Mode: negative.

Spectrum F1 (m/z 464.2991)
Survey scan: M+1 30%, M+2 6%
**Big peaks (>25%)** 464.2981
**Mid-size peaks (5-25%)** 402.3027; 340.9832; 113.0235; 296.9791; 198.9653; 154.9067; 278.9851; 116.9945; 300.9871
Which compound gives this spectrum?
Best ion formula, uncertain: C26H42NO6-. RT = 6.9 min Energy setting: 35.

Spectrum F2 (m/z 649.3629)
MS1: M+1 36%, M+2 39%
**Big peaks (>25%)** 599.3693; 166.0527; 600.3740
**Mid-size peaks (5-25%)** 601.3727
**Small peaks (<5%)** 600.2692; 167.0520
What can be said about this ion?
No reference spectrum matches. Ranked ion formulas (unconfirmed): C32H58ClN2O7S- (score 0.10, explains 78%). RT = 6.8 min Energy setting: 49.

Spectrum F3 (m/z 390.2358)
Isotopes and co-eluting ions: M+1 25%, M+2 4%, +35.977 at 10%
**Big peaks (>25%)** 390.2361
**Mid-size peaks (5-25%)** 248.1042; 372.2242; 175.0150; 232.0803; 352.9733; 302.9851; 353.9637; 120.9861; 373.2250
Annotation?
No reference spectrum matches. Formula: undetermined. Mass differences fit H2O to 372.2242. RT = 6.5 min Energy setting: 29.

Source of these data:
Organism: Homo sapiens
MS platform: Agilent 6550 QTOF
Sample: material: follicular fluid; method: RPLC negative mode; fertility status: Control; sample source: Follicular fluid
Study: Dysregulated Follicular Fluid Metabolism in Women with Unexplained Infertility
